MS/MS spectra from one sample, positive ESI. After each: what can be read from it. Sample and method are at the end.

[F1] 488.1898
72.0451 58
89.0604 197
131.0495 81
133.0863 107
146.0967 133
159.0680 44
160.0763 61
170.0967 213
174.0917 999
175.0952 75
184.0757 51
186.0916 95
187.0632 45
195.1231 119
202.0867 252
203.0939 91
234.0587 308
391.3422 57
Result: By mass alone: 146.0967 C10H12N+, 89.0604 C4H9O2+, 72.0451 C3H6NO+. Commonly read as 89.0604 (polyethylene glycol unit), though other structures fit. No formula scored well. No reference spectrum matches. tR 37.7 min.

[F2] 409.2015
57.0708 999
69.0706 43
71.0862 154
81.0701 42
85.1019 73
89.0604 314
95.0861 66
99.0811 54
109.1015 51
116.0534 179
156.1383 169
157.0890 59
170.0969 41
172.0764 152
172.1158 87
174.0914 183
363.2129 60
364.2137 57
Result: By mass alone: 109.1015 C8H13+, 99.0811 C6H11O+, 95.0861 C7H11+, 89.0604 C4H9O2+, 85.1019 C6H13+, 71.0862 C5H11+, 57.0708 C4H9+. Commonly read as 89.0604 (polyethylene glycol unit), though other structures fit. No formula scored well. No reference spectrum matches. tR 37.7 min.

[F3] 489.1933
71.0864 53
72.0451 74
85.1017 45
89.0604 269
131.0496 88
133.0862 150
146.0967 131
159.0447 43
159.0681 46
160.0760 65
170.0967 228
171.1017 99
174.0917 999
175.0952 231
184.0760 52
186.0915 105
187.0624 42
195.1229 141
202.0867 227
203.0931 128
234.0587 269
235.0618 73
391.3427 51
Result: By mass alone: 146.0967 C10H12N+, 89.0604 C4H9O2+, 72.0451 C3H6NO+, 71.0864 C5H11+. Commonly read as 89.0604 (polyethylene glycol unit), though other structures fit. No formula scored well. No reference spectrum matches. tR 37.7 min.

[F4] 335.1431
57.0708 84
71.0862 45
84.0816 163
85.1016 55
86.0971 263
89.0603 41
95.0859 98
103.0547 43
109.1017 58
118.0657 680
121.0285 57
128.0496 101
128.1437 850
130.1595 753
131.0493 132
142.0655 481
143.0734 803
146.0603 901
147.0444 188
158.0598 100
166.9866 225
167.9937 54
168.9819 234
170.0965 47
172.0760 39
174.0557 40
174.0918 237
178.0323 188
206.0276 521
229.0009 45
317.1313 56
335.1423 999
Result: Ranked ion formulas (unconfirmed): C17H23N2O3S+ (88% of fragment height). Top candidate: [M+H]+ of C17H22N2O3S. If C17H23N2O3S+: fragments: 206.0276 C10H8NO2S+, 178.0323 C9H8NOS+, 174.0557 C10H8NO2+, 172.0760 C11H10NO+, 147.0444 C9H7O2+, 146.0603 C9H8NO+, 142.0655 C10H8N+, 131.0493 C9H7O+, 128.1437 C8H18N+, 128.0496 C9H6N+, 121.0285 C7H5O2+, 118.0657 C8H8N+, 109.1017 C8H13+, 103.0547 C8H7+, 95.0859 C7H11+, 86.0971 C5H12N+, 85.1016 C6H13+, 84.0816 C5H10N+, 71.0862 C5H11+, 57.0708 C4H9+. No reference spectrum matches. tR 37.7 min.

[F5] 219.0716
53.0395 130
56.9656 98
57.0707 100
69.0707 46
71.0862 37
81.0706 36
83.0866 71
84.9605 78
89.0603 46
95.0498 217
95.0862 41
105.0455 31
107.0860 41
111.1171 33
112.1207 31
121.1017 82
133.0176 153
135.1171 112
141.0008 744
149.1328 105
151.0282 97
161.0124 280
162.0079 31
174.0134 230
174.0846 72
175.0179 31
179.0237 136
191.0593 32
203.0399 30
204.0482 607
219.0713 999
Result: Precursor loses C2H7N to 174.0134. By mass alone: 83.0866 C6H11+. No formula scored well. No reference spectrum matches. tR 37.7 min.

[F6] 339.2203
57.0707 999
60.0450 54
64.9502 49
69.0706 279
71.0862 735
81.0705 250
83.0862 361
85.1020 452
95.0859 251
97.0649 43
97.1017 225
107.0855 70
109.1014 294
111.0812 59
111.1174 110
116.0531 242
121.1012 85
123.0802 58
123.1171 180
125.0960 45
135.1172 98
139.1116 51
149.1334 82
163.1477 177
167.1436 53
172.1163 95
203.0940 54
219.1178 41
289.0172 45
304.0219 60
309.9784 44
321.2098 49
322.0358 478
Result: By mass alone: 149.1334 C11H17+, 135.1172 C10H15+, 123.1171 C9H15+, 121.1012 C9H13+, 111.1174 C8H15+, 111.0812 C7H11O+, 109.1014 C8H13+, 107.0855 C8H11+, 97.1017 C7H13+, 95.0859 C7H11+, 85.1020 C6H13+, 83.0862 C6H11+, 81.0705 C6H9+, 71.0862 C5H11+, 69.0706 C5H9+, 60.0450 C2H6NO+, 57.0707 C4H9+. No formula scored well. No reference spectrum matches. tR 37.8 min.

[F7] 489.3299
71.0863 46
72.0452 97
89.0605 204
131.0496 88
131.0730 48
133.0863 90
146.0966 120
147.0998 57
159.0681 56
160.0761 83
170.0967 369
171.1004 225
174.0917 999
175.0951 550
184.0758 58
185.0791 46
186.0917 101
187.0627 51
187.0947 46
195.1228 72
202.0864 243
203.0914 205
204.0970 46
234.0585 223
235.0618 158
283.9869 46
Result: By mass alone: 146.0966 C10H12N+, 89.0605 C4H9O2+, 72.0452 C3H6NO+. Commonly read as 89.0605 (polyethylene glycol unit), though other structures fit. No formula scored well. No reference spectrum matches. tR 37.8 min.

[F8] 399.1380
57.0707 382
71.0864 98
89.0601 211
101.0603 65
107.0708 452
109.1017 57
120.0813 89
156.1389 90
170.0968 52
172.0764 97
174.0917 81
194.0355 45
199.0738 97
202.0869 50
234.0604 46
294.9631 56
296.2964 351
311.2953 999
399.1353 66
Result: By mass alone: 156.1389 C9H18NO+, 120.0813 C8H10N+, 109.1017 C8H13+, 107.0708 C4H11O3+, 101.0603 C5H9O2+, 89.0601 C4H9O2+, 71.0864 C5H11+, 57.0707 C4H9+. Commonly read as 89.0601 (polyethylene glycol unit), though other structures fit. No formula scored well. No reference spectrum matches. tR 37.8 min.

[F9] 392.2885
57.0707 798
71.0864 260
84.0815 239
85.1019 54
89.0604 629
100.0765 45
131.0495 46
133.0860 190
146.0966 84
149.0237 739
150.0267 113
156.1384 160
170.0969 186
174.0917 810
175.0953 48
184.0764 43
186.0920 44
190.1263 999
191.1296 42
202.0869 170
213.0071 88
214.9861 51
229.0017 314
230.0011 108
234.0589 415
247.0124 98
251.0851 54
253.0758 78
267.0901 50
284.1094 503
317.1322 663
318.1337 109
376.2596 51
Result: By mass alone: 146.0966 C10H12N+, 89.0604 C4H9O2+, 85.1019 C6H13+, 84.0815 C5H10N+, 71.0864 C5H11+, 57.0707 C4H9+. Commonly read as 89.0604 (polyethylene glycol unit), 84.0815 (lysine or pipecolate immonium), though other structures fit. No formula scored well. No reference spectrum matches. tR 37.8 min.

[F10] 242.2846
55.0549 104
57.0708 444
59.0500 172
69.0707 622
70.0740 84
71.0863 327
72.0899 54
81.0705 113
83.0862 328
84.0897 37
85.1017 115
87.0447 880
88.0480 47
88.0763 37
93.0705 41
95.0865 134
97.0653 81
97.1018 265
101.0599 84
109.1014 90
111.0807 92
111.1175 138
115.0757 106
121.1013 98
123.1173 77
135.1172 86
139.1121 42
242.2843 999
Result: The ion is C16H36N+. Class: Organonitrogen compounds. Estimated probability 0.92. tR 37.8 min.
Peak assignments: m/z 55.0549 C4H7+; m/z 57.0708 C4H9+; m/z 69.0707 C5H9+; m/z 71.0863 C5H11+; m/z 83.0862 C6H11+; m/z 85.1017 C6H13+; m/z 97.1018 C7H13+; m/z 111.1175 C8H15+; m/z 242.2843 precursor

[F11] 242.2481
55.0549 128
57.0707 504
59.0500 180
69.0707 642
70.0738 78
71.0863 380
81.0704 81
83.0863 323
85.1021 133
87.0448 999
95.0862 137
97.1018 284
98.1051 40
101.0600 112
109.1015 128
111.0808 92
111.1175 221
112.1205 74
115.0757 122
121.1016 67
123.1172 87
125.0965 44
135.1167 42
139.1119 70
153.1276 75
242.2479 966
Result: The ion is C15H32NO+. Estimated probability 1.00. tR 37.8 min.
Peak assignments: m/z 55.0549 C4H7+; m/z 57.0707 C4H9+; m/z 59.0500 C3H7O+; m/z 69.0707 C5H9+; m/z 71.0863 C5H11+; m/z 81.0704 C6H9+; m/z 83.0863 C6H11+; m/z 85.1021 C6H13+; m/z 95.0862 C7H11+; m/z 97.1018 C7H13+; m/z 109.1015 C8H13+; m/z 111.0808 C7H11O+; m/z 111.1175 C8H15+; m/z 121.1016 C9H13+; m/z 123.1172 C9H15+; m/z 125.0965 C8H13O+; m/z 242.2479 precursor

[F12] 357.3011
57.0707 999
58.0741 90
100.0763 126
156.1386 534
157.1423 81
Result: Ion formula probably C21H41O4+. Estimated probability 0.53. tR 37.8 min.
Peak assignments: m/z 57.0707 C4H9+

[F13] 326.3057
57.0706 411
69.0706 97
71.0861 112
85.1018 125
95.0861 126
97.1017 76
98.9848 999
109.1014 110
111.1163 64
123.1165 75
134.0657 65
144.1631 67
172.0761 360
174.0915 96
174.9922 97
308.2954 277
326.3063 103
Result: The ion is C20H40NO2+. tR 37.8 min.

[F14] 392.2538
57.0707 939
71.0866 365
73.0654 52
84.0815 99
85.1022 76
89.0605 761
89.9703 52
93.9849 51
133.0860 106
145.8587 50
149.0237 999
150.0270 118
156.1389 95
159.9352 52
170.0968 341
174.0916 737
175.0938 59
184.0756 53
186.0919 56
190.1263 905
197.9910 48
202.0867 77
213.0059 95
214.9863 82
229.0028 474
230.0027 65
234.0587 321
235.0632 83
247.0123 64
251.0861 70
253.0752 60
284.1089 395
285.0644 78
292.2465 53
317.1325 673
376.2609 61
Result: By mass alone: 156.1389 C9H18NO+, 89.0605 C4H9O2+, 85.1022 C6H13+, 84.0815 C5H10N+, 73.0654 C4H9O+, 71.0866 C5H11+, 57.0707 C4H9+. Commonly read as 89.0605 (polyethylene glycol unit), though other structures fit. No formula scored well. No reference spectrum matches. tR 37.8 min.

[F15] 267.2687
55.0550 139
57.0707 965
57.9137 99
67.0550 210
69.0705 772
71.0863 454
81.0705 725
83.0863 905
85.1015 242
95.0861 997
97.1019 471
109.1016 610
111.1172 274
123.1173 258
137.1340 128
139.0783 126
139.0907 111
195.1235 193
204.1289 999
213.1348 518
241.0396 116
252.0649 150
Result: The ion is C18H35O+. Estimated probability 1.00. tR 37.8 min.
Peak assignments: m/z 55.0550 C4H7+; m/z 57.0707 C4H9+; m/z 67.0550 C5H7+; m/z 69.0705 C5H9+; m/z 71.0863 C5H11+; m/z 81.0705 C6H9+; m/z 83.0863 C6H11+; m/z 85.1015 C6H13+; m/z 95.0861 C7H11+; m/z 97.1019 C7H13+; m/z 109.1016 C8H13+; m/z 111.1172 C8H15+; m/z 123.1173 C9H15+; m/z 137.1340 C10H17+

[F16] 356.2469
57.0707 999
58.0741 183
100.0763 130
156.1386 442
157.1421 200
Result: By mass alone: 100.0763 C5H10NO+, 57.0707 C4H9+. No formula scored well. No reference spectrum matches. tR 37.8 min.

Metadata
Source given for the study: environmental samples
Sample metadata: method: amino acid targeted analysis; material: fracking fluid
Study: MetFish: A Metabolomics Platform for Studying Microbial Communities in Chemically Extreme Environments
